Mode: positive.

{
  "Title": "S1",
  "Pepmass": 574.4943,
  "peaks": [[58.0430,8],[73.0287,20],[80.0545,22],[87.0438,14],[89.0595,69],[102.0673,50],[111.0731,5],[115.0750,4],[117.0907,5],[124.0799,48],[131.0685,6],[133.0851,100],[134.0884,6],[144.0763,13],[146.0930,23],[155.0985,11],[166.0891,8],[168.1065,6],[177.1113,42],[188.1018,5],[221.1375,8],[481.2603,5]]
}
Small ions: 89.0595 C4H9O2+, 87.0438 C4H7O2+, 73.0287 C3H5O2+. No formula scored well. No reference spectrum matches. Elutes at 4.8 min.

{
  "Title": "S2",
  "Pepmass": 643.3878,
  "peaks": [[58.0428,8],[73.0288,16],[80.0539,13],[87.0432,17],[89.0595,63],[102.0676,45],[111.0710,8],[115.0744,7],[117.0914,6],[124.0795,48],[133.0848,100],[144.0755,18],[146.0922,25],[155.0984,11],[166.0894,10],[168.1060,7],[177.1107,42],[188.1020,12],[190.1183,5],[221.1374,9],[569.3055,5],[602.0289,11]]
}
Best ion formula, uncertain: C30H59O14+. Elutes at 4.9 min.
Fragment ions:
  73.0288 = C3H5O2+
  87.0432 = C4H7O2+
  89.0595 = C4H9O2+
  115.0744 = C6H11O2+
  117.0914 = C6H13O2+
  133.0848 = C6H13O3+
Ranked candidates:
  HO-PEG15-OH, OCCOCCOCCOCCOCCOCCOCCOCCOCCOCCOCCOCCOCCOCCOCCO as [M+H-2H2O]+, p=30%
  CCCCOCCOCCOCCOCCOCCOCCOCCOCCOCCOCCOC(=O)CCCCC(=O)O as [M+H]+, p=7%
  CCOC(=O)CCOCCOCCOCCOCCOCCOCCOCCOCCOCCOCCC(=O)OC(C)(C)C as [M+H]+, p=5%
  CCOC(=O)CCOCCOCCOCCOCCOCCOCCOCCOCCOCCOCCOC1CCCCO1 as [M+H]+, p=3%
  not listed, p=55%

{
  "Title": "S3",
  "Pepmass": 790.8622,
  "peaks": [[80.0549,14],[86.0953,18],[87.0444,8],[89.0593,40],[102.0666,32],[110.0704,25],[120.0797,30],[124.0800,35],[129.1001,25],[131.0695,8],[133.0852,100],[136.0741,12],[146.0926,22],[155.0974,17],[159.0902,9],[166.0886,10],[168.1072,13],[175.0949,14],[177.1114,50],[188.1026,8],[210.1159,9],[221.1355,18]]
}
Small ions: 159.0902 C10H11N2+, 133.0852 C6H13O3+, 120.0797 C8H10N+, 110.0704 C5H8N3+, 89.0593 C4H9O2+, 86.0953 C5H12N+. No formula scored well. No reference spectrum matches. Elutes at 4.9 min.

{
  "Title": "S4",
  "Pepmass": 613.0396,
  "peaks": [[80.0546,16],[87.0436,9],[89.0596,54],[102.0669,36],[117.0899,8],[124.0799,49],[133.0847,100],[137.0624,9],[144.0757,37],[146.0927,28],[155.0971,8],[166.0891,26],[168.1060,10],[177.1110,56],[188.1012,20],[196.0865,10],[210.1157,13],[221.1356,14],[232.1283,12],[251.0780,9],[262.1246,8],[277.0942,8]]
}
Small ions: 89.0596 C4H9O2+, 87.0436 C4H7O2+. No formula scored well. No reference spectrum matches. Elutes at 4.9 min.

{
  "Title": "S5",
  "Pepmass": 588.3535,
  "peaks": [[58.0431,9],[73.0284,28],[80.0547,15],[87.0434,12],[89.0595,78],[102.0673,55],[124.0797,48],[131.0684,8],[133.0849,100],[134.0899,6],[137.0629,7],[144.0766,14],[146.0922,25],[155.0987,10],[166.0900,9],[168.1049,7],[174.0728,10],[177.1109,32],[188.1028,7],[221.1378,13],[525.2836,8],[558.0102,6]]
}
Best ion formula, uncertain: C26H54NO13+. Another ion of the same compound would help confirm this. Elutes at 4.9 min.
Fragment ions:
  73.0284 = C3H5O2+
  87.0434 = C4H7O2+
  89.0595 = C4H9O2+
  133.0849 = C6H13O3+

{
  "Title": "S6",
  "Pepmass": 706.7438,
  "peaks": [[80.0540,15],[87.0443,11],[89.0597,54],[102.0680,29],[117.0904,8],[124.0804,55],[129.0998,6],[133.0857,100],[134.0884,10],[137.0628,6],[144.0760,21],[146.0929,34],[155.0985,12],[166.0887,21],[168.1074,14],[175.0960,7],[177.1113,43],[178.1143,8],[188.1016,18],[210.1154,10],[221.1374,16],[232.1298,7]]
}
Small ions: 133.0857 C6H13O3+, 117.0904 C6H13O2+, 89.0597 C4H9O2+, 87.0443 C4H7O2+. No formula scored well. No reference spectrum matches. Elutes at 4.9 min.

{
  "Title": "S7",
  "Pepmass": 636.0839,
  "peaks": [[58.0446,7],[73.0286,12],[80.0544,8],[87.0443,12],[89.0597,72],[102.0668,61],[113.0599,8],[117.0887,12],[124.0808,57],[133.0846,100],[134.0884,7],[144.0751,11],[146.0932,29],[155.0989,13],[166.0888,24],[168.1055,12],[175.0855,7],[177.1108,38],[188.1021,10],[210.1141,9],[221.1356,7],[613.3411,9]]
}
Small ions: 89.0597 C4H9O2+, 87.0443 C4H7O2+, 73.0286 C3H5O2+. No formula scored well. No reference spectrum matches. Elutes at 5.0 min.

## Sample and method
Species: Homo sapiens
MS platform: impact
Material: intestinal biopsy
Clinical group: inflammatory bowel disease
Keywords: IBD, Biopsy, GNPS, metabolomics
